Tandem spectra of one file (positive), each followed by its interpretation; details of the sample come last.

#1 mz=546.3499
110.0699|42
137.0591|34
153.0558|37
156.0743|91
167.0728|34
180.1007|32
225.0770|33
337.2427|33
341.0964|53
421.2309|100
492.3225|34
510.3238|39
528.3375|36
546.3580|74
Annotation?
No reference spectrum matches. No formula scored well. Neutral losses: H2O to 528.3375. Elutes at 5.6 min.

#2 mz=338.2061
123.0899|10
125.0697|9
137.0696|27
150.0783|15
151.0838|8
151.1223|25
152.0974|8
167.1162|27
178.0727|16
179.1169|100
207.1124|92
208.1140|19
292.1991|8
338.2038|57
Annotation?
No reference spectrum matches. Ranked ion formulas (unconfirmed): C17H28N3O4+ 0.76. If right, neutral C17H27N3O4, [M+H]+. Under C17H28N3O4+: peaks explained: 292.1991 C16H26N3O2+, 207.1124 C11H15N2O2+, 179.1169 C10H15N2O+, 167.1162 C9H15N2O+, 151.1223 C9H15N2+, 137.0696 C7H9N2O+, 125.0697 C6H9N2O+. Elutes at 5.7 min.

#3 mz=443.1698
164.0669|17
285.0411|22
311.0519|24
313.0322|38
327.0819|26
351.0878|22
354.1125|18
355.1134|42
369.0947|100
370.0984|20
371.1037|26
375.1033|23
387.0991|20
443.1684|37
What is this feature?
Best ion formula, uncertain: C24H27O8+. Elutes at 5.7 min.

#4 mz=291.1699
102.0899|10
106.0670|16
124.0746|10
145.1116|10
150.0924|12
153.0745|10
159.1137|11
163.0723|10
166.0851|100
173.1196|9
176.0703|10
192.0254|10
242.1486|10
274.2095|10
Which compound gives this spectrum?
Likely formula C16H22N2O3 ([M+H]+, ion C16H23N2O3+). Confidence 0.80. Elutes at 5.8 min.
Peak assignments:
- m/z 102.0899 C5H12NO+ (C11H11NO2 lost)
- m/z 124.0746 C7H10NO+ (C9H13NO2 lost)
- m/z 166.0851 C9H12NO2+ (C7H11NO lost)
- m/z 176.0703 C10H10NO2+ (C6H13NO lost)

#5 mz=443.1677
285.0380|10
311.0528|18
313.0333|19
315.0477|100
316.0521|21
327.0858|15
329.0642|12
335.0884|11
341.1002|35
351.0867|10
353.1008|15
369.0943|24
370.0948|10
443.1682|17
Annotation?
Best ion formula, uncertain: C24H27O8+. Confidence 0.63. Elutes at 5.8 min.
Peak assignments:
- m/z 285.0380 C15H9O6+ (C9H18O2 lost)
- m/z 311.0528 C17H11O6+ (C7H16O2 lost)
- m/z 313.0333 C16H9O7+ (C8H18O lost)
- m/z 315.0477 C16H11O7+ (C8H16O lost)
- m/z 327.0858 C18H15O6+ (C6H12O2 lost)
- m/z 329.0642 C17H13O7+ (C7H14O lost)
- m/z 341.1002 C19H17O6+ (C5H10O2 lost)
- m/z 353.1008 C20H17O6+ (C4H10O2 lost)
- m/z 369.0943 C20H17O7+ (C4H10O lost)
- m/z 443.1682 C24H27O8+ (precursor)

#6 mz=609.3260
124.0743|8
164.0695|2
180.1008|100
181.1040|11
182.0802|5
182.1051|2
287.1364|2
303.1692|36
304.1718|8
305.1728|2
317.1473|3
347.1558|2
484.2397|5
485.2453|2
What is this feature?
Likely formula C33H44N4O7 ([M+H]+, ion C33H45N4O7+). Likely class: Tetrapyrroles and derivatives. Confidence 0.87. Elutes at 5.9 min.
Possible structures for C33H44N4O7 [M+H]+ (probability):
- CCC1=C(C)C(Cc2[nH]c(Cc3[nH]c(CC4NC(=O)C(C)=C4CCO)c(C)c3CCC(=O)O)c(CCC(=O)O)c2C)NC1=O, p=30%
- CC=C1C(=O)NC(Cc2[nH]c(Cc3[nH]c(=CC4NC(=O)C(C)C4CC)c(=CO)c3CCC(=O)O)c(CCC(=O)O)c2C)C1C, p=4%
- CCC1C(=O)NC(Cc2[nH]c(Cc3[nH]c(C=C4NC(=O)C(C)C4CC)c(C)c3CCC(=O)O)c(CCC(=O)O)c2C)C1=CO, p=4%
- other, p=62%
Peak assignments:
- m/z 124.0743 C7H10NO+
- m/z 180.1008 C10H14NO2+
- m/z 182.0802 C9H12NO3+
- m/z 303.1692 C17H23N2O3+
- m/z 484.2397 C26H34N3O6+ (C7H11NO lost)

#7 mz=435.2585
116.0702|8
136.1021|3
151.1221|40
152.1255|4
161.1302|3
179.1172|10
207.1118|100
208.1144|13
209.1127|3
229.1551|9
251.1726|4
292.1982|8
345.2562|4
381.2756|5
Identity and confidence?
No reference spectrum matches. No formula scored well. Low-mass fragments fit 151.1221 C9H15N2+, 116.0702 C5H10NO2+. Elutes at 5.9 min.

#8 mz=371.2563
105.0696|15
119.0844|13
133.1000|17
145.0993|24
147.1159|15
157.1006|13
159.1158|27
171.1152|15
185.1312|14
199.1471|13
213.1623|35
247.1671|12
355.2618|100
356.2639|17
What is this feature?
The ion is C24H35O3+. Likely class: Steroids and steroid derivatives. Confidence 1.00. Elutes at 6.0 min.
Peak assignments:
- m/z 105.0696 C8H9+
- m/z 119.0844 C9H11+
- m/z 133.1000 C10H13+
- m/z 145.0993 C11H13+
- m/z 147.1159 C11H15+
- m/z 157.1006 C12H13+
- m/z 159.1158 C12H15+
- m/z 171.1152 C13H15+
- m/z 185.1312 C14H17+ (C10H18O3 lost)
- m/z 199.1471 C15H19+ (C9H16O3 lost)
- m/z 213.1623 C16H21+ (C8H14O3 lost)
- m/z 247.1671 C16H23O2+ (C8H12O lost)

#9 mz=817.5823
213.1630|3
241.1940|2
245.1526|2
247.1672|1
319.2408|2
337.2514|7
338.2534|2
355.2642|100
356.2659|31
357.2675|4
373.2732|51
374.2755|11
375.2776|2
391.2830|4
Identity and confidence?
The ion is C48H81O10+. Elutes at 6.0 min.

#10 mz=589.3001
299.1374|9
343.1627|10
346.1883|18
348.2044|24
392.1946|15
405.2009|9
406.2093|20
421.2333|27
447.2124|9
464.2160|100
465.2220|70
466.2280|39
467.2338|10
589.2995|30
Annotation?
Likely formula C33H40N4O6 ([M+H]+, ion C33H41N4O6+). Likely class: Tetrapyrroles and derivatives. Confidence 0.87. Elutes at 6.1 min.
Possible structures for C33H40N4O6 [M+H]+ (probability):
- CC=C1C(=CC2=NC(=Cc3[nH]c(CC4NC(=O)C(CC)=C4C)c(C)c3CCC(=O)O)C(CCC(=O)O)=C2C)NC(=O)C1C (in silico), p=13%
- other, p=87%
Peak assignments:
- m/z 299.1374 C17H19N2O3+
- m/z 343.1627 C19H23N2O4+
- m/z 346.1883 C22H24N3O+
- m/z 348.2044 C22H26N3O+
- m/z 392.1946 C23H26N3O3+ (C10H15NO3 lost)
- m/z 405.2009 C21H29N2O6+ (C12H12N2 lost)
- m/z 406.2093 C24H28N3O3+ (C9H13NO3 lost)
- m/z 447.2124 C28H31O5+ (C5H10N4O lost)
- m/z 464.2160 C26H30N3O5+ (C7H11NO lost)
- m/z 465.2220 C28H33O6+ (C5H8N4 lost)
- m/z 466.2280 C26H32N3O5+ (C7H9NO lost)
- m/z 589.2995 C33H41N4O6+ (precursor)

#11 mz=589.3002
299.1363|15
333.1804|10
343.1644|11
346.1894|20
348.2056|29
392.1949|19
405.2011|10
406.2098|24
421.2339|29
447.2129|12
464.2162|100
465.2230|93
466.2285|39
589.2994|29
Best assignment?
Likely formula C33H40N4O6 ([M+H]+, ion C33H41N4O6+). Likely class: Tetrapyrroles and derivatives. Confidence 0.87. Elutes at 6.1 min.
Possible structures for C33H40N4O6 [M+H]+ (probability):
- CC=C1C(=CC2=NC(=Cc3[nH]c(CC4NC(=O)C(CC)=C4C)c(C)c3CCC(=O)O)C(CCC(=O)O)=C2C)NC(=O)C1C (in silico), p=13%
- other, p=87%
Peak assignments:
- m/z 299.1363 C17H19N2O3+
- m/z 333.1804 C18H25N2O4+
- m/z 343.1644 C19H23N2O4+
- m/z 346.1894 C22H24N3O+
- m/z 348.2056 C22H26N3O+
- m/z 392.1949 C23H26N3O3+ (C10H15NO3 lost)
- m/z 406.2098 C24H28N3O3+ (C9H13NO3 lost)
- m/z 447.2129 C28H31O5+ (C5H10N4O lost)
- m/z 464.2162 C26H30N3O5+ (C7H11NO lost)
- m/z 465.2230 C28H33O6+ (C5H8N4 lost)
- m/z 589.2994 C33H41N4O6+ (precursor)

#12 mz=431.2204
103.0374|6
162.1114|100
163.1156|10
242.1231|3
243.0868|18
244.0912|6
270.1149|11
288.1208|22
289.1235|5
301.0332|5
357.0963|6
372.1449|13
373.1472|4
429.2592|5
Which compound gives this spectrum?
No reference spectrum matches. No formula scored well. Neutral losses: C3H9N to 372.1449. Low-mass fragments fit 103.0374 C4H7O3+. Elutes at 6.1 min.

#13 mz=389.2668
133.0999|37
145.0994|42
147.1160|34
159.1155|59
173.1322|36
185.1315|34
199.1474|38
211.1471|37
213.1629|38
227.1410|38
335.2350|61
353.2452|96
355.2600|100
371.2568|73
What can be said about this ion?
The ion is C24H37O4+. Likely class: Steroids and steroid derivatives. Confidence 1.00. Elutes at 6.1 min.
Peak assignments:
- m/z 133.0999 C10H13+
- m/z 145.0994 C11H13+
- m/z 147.1160 C11H15+
- m/z 159.1155 C12H15+
- m/z 173.1322 C13H17+
- m/z 185.1315 C14H17+
- m/z 199.1474 C15H19+ (C9H18O4 lost)
- m/z 211.1471 C16H19+ (C8H18O4 lost)
- m/z 213.1629 C16H21+ (C8H16O4 lost)
- m/z 227.1410 C16H19O+ (C8H18O3 lost)
- m/z 335.2350 C24H31O+ (3 H2O lost)
- m/z 353.2452 C24H33O2+ (2 H2O lost)
- m/z 371.2568 C24H35O3+ (H2O lost)

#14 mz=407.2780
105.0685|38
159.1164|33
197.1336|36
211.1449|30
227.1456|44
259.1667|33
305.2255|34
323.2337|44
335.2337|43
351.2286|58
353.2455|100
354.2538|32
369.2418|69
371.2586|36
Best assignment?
Likely formula C24H38O5 ([M+H]+, ion C24H39O5+). Likely class: Steroids and steroid derivatives. Confidence 0.84. Elutes at 6.2 min.
Possible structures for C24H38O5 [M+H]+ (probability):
- 3beta,7alpha,12alpha-Trihydroxychol-5-en-24-oic Acid, CC(CCC(=O)O)C1CCC2C3C(O)C=C4CC(O)CCC4(C)C3CC(O)C12C, p=23%
- CC(CCC(=O)O)C1CC(=O)C2C3CCC4CC(O)CCC4(C)C3CC(O)C12C, p=4%
- other, p=73%
Peak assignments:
- m/z 105.0685 C8H9+
- m/z 159.1164 C12H15+
- m/z 259.1667 C17H23O2+ (C7H16O3 lost)
- m/z 305.2255 C23H29+ (CH10O5 lost)
- m/z 323.2337 C23H31O+ (CH8O4 lost)
- m/z 335.2337 C24H31O+ (H8O4 lost)
- m/z 353.2455 C24H33O2+ (3 H2O lost)
- m/z 354.2538 C24H34O2+•
- m/z 371.2586 C24H35O3+ (2 H2O lost)

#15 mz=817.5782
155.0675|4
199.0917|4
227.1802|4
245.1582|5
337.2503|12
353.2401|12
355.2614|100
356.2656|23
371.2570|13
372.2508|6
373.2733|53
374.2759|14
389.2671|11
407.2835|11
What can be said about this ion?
Best ion formula, uncertain: C48H81O10+. Confidence 0.72. Elutes at 6.2 min.
Possible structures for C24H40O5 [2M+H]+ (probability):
- cholic acid, CC(CCC(=O)O)C1CCC2C3C(O)CC4CC(O)CCC4(C)C3CC(O)C12C, p=30%
- other, p=70%
Peak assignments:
- m/z 337.2503 C24H33O+
- m/z 355.2614 C24H35O2+
- m/z 371.2570 C24H35O3+
- m/z 373.2733 C24H37O3+
- m/z 389.2671 C24H37O4+

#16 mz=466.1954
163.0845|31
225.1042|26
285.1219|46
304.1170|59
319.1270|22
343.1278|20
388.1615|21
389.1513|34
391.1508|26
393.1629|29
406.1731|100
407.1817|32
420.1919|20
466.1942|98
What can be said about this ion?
Likely formula C25H27N3O6 ([M+H]+, ion C25H28N3O6+). Confidence 0.78. Elutes at 6.2 min.
Possible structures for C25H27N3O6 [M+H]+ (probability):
- Uroerythrin, C=CC1=C(C)C(=O)N=C1C=c1[nH]c(=Cc2[nH]c(O)c(C)c2CCC(=O)O)c(CCC(=O)O)c1C, p=32%
- C=CC1=C(C)C(=O)NC1=Cc1[nH]c(C=C2NC(=O)C(C)=C2CCC(=O)O)c(CCC(=O)O)c1C, p=11%
- C=CC1=C(C)C(=Cc2[nH]c(C=C3NC(=O)C(C)=C3CCC(=O)O)c(CCC(=O)O)c2C)NC1=O, p=10%
- C=CC1=C(C)C(C=c2[nH]c(=Cc3[nH]c(O)c(C)c3CCC(=O)O)c(CCC(=O)O)c2C)=NC1=O, p=8%
- C=Cc1c(C=c2[nH]c(=CC3=NC(=O)C(C)=C3CCC(=O)O)c(CCC(=O)O)c2C)[nH]c(O)c1C, p=5%
- other, p=34%
Peak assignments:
- m/z 285.1219 C16H17N2O3+ (C9H11NO3 lost)
- m/z 304.1170 C16H18NO5+ (C9H10N2O lost)
- m/z 319.1270 C16H19N2O5+ (C9H9NO lost)
- m/z 343.1278 C18H19N2O5+ (C7H9NO lost)
- m/z 391.1508 C24H23O5+ (CH5N3O lost)
- m/z 406.1731 C23H24N3O4+ (C2H4O2 lost)
- m/z 420.1919 C24H26N3O4+ (CH2O2 lost)
- m/z 466.1942 C25H28N3O6+ (precursor)

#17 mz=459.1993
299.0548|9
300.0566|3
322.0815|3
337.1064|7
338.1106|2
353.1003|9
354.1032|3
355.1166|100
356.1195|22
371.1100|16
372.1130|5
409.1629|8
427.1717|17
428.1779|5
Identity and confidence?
Likely formula C25H30O8 ([M+H]+, ion C25H31O8+). Likely class: Benzopyrans. Confidence 0.76. Elutes at 6.2 min.
Peak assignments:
- m/z 299.0548 C16H11O6+ (C9H20O2 lost)
- m/z 355.1166 C20H19O6+ (C5H12O2 lost)
- m/z 371.1100 C20H19O7+ (C5H12O lost)
- m/z 409.1629 C24H25O6+ (CH6O2 lost)
- m/z 427.1717 C24H27O7+ (CH4O lost)

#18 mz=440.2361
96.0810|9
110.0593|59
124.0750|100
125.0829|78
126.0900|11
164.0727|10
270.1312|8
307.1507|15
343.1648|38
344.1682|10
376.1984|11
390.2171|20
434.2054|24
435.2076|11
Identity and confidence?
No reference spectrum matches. Ranked ion formulas (unconfirmed): C25H34N3O2S+ 0.30. Low-mass fragments fit 96.0810 C6H10N+. Elutes at 6.4 min.

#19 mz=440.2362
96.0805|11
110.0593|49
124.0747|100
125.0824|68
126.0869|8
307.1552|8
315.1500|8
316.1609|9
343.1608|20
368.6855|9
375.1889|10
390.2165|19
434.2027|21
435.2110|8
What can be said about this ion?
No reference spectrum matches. Ranked ion formulas (unconfirmed): C25H34N3O2S+ 0.21. Low-mass fragments fit 96.0805 C6H10N+. Elutes at 6.4 min.

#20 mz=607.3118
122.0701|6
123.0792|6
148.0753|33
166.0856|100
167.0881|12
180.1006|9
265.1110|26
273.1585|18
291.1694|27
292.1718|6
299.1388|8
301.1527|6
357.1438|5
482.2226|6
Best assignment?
Best ion formula, uncertain: C33H43N4O7+. Likely class: Tetrapyrroles and derivatives. Confidence 0.88. Elutes at 6.4 min.
Peak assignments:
- m/z 122.0701 C6H8N3+
- m/z 123.0792 C8H11O+
- m/z 148.0753 C9H10NO+
- m/z 166.0856 C9H12NO2+
- m/z 180.1006 C10H14NO2+
- m/z 273.1585 C16H21N2O2+
- m/z 291.1694 C16H23N2O3+
- m/z 299.1388 C17H19N2O3+
- m/z 301.1527 C17H21N2O3+
- m/z 357.1438 C19H21N2O5+

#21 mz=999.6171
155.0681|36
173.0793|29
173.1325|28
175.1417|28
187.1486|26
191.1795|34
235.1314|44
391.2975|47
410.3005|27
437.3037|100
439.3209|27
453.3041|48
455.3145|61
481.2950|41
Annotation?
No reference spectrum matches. No formula scored well. Low-mass fragments fit 173.1325 C13H17+. Elutes at 6.4 min.

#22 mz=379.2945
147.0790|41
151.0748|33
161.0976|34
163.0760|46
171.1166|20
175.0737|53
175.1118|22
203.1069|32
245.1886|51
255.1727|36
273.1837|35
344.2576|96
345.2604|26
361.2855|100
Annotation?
Best ion formula, uncertain: C22H39N2O3+. Confidence 0.54. Elutes at 6.4 min.
Peak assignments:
- m/z 147.0790 C10H11O+
- m/z 151.0748 C9H11O2+
- m/z 171.1166 C13H15+
- m/z 175.0737 C11H11O2+
- m/z 175.1118 C12H15O+
- m/z 203.1069 C13H15O2+ (C9H24N2O lost)
- m/z 245.1886 C17H25O+ (C5H14N2O2 lost)
- m/z 344.2576 C22H34NO2+ (H2O + NH3 lost)
- m/z 361.2855 C22H37N2O2+ (H2O lost)

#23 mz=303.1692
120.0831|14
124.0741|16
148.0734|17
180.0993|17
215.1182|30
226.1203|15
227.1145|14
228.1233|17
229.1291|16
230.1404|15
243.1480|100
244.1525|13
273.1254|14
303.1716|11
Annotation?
Likely formula C17H22N2O3 ([M+H]+, ion C17H23N2O3+). A better scan would help confirm this. Confidence 0.78. Elutes at 6.5 min.
Peak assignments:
- m/z 124.0741 C7H10NO+ (C10H13NO2 lost)
- m/z 215.1182 C13H15N2O+ (C4H8O2 lost)
- m/z 226.1203 C15H16NO+ (C2H7NO2 lost)
- m/z 228.1233 C14H16N2O+•
- m/z 230.1404 C14H18N2O+•
- m/z 243.1480 C15H19N2O+ (C2H4O2 lost)
- m/z 303.1716 C17H23N2O3+ (precursor)

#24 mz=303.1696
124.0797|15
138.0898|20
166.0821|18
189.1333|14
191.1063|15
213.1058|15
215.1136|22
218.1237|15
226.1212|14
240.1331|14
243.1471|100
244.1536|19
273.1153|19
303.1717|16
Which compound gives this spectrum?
Likely formula C17H22N2O3 ([M+H]+, ion C17H23N2O3+). Confidence 0.82. Elutes at 6.5 min.
Peak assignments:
- m/z 138.0898 C8H12NO+ (C9H11NO2 lost)
- m/z 191.1063 C12H15O2+ (C5H8N2O lost)
- m/z 226.1212 C15H16NO+ (C2H7NO2 lost)
- m/z 243.1471 C15H19N2O+ (C2H4O2 lost)
- m/z 303.1717 C17H23N2O3+ (precursor)

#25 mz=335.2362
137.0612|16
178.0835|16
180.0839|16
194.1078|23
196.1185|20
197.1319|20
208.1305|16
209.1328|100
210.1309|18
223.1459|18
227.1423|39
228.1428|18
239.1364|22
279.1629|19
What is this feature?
Best ion formula, uncertain: C24H31O+. Possibly formed in the source. Much of the strong signal is not assigned to this ion. Elutes at 6.6 min.

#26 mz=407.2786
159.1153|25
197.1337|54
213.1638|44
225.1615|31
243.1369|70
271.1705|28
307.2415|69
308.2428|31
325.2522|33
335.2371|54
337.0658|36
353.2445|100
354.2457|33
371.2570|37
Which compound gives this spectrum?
[M+H]+ of C24H38O5; best candidate, uncertain: 3-alpha-7-beta-12-keto, CC(CCC(=O)O)C1CCC2C3C(O)CC4CC(O)CCC4(C)C3CC(=O)C12C. Elutes at 6.6 min.

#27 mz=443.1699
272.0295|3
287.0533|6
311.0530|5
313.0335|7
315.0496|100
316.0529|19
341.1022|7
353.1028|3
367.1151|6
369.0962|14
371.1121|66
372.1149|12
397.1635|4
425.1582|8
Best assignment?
Likely formula C24H26O8 ([M+H]+, ion C24H27O8+). Confidence 0.85. Elutes at 6.7 min.
Peak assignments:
- m/z 287.0533 C15H11O6+ (C9H16O2 lost)
- m/z 311.0530 C17H11O6+ (C7H16O2 lost)
- m/z 313.0335 C16H9O7+ (C8H18O lost)
- m/z 315.0496 C16H11O7+ (C8H16O lost)
- m/z 341.1022 C19H17O6+ (C5H10O2 lost)
- m/z 367.1151 C21H19O6+ (C3H8O2 lost)
- m/z 369.0962 C20H17O7+ (C4H10O lost)
- m/z 371.1121 C20H19O7+ (C4H8O lost)
- m/z 425.1582 C24H25O7+ (H2O lost)

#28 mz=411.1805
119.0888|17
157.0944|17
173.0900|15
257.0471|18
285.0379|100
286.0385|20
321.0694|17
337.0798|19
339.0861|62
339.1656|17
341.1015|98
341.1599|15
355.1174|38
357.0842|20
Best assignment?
Likely formula C24H26O6 ([M+H]+, ion C24H27O6+). Elutes at 6.7 min.

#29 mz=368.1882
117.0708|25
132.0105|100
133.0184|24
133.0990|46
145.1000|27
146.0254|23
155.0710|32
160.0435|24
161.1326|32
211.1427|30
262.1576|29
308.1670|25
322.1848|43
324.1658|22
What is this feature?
Best ion formula, uncertain: C19H30NO4S+. Elutes at 6.7 min.

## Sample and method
Organisms in the study include: Homo sapiens, Rattus norvegicus
Instrument: maXis
Preparation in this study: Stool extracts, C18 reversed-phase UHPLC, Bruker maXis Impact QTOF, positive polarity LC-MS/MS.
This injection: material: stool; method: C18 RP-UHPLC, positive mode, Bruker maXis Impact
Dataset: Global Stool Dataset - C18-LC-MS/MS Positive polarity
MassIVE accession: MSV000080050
